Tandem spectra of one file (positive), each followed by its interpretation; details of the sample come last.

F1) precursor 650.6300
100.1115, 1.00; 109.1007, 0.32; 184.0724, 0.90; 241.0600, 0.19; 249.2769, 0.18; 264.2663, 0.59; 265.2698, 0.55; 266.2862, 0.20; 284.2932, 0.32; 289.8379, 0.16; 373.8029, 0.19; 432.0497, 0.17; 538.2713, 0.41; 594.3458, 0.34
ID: Fragments with one fitting formula: 109.1007 C8H13+, 100.1115 C6H14N+. No confident formula. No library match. Eluted at 62.0 min.

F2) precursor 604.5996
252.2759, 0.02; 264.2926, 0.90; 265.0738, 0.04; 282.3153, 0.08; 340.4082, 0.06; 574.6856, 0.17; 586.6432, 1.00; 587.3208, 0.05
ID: Composition C40H78NO2+; not identified further. This scan alone may not settle the call. Much of the strong signal is not assigned to this ion. Eluted at 62.0 min.

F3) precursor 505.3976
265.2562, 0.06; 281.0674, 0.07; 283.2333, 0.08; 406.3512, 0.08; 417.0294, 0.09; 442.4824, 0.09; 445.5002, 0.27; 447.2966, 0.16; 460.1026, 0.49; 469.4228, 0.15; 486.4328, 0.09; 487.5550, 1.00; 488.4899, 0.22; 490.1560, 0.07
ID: Best ion formula, uncertain: C30H53N2O4+. This scan alone may not settle the call. Much of the strong signal is not assigned to this ion. Eluted at 62.1 min.

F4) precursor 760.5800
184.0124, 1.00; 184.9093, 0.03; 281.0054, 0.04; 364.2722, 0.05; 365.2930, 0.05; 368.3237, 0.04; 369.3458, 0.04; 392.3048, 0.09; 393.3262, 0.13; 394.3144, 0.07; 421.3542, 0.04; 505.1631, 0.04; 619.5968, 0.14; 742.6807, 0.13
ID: Best ion formula, uncertain: C42H83NO8P+. Class: Glycerophospholipids. Eluted at 62.2 min.

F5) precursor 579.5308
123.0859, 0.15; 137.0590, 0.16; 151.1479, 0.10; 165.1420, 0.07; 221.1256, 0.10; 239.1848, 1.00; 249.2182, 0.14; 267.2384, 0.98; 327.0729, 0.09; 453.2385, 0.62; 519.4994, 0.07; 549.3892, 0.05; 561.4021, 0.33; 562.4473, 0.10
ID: Composition C37H71O4+; not identified further. This scan alone may not settle the call. Eluted at 62.4 min.

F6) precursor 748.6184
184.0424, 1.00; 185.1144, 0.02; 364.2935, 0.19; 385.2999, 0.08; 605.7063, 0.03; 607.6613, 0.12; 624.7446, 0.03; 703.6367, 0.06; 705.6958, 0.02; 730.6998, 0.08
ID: Likely formula C42H86NO7P ([M+H]+, ion C42H87NO7P+). Class: Glycerophospholipids. This scan alone may not settle the call. Eluted at 62.4 min.

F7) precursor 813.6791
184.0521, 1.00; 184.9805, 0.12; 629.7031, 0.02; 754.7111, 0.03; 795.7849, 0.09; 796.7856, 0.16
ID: Best ion formula, uncertain: C47H94N2O6P+. This scan alone may not settle the call. Eluted at 62.5 min.

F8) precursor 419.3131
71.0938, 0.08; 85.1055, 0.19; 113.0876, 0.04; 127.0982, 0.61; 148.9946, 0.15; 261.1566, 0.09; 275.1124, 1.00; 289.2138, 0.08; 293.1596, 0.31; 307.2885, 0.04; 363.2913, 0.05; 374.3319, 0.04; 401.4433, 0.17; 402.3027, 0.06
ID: Best ion formula, uncertain: C26H43O4+. Much of the strong signal is not assigned to this ion. Eluted at 62.6 min.

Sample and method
Organism: Mus musculus
Mass spectrometer: LTQ Orbitrap Velos
Time: 1 days
Method: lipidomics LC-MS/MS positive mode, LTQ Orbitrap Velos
Material: lung
Project: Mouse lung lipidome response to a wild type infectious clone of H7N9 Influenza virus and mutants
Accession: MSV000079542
